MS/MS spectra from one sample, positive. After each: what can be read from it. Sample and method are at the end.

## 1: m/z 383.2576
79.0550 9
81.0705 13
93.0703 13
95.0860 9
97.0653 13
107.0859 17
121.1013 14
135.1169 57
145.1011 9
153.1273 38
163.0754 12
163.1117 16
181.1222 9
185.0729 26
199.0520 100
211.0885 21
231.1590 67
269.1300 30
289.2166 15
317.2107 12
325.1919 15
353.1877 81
Ion formula probably C25H35O3+. Much of the strong signal is not assigned to this ion. Elutes at 659 s.

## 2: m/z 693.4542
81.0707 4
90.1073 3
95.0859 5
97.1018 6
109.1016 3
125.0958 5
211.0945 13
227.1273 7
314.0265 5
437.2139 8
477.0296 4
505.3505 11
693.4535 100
Ion formula probably C37H66NaO10+. Elutes at 698 s.
Peak formulas, by exact mass: 81.0707 = C6H9+; 95.0859 = C7H11+; 97.1018 = C7H13+; 109.1016 = C8H13+; 125.0958 = C8H13O+; 211.0945 = C9H16NaO4+; 505.3505 = C28H50NaO6+ loss of C9H16O4; 693.4535 = precursor

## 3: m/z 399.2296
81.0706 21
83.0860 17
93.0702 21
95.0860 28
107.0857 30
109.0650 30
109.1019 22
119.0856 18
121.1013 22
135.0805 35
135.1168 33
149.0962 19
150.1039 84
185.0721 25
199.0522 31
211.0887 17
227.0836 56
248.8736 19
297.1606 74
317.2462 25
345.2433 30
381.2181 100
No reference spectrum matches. No formula scored well. Small ions: 149.0962 C10H13O+, 135.1168 C10H15+, 135.0805 C9H11O+, 119.0856 C9H11+, 109.1019 C8H13+, 109.0650 C7H9O+, 107.0857 C8H11+, 95.0860 C7H11+, 93.0702 C7H9+, 83.0860 C6H11+. Elutes at 650 s.

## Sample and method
Source given for the study: environmental samples
MS platform: Q Exactive
Study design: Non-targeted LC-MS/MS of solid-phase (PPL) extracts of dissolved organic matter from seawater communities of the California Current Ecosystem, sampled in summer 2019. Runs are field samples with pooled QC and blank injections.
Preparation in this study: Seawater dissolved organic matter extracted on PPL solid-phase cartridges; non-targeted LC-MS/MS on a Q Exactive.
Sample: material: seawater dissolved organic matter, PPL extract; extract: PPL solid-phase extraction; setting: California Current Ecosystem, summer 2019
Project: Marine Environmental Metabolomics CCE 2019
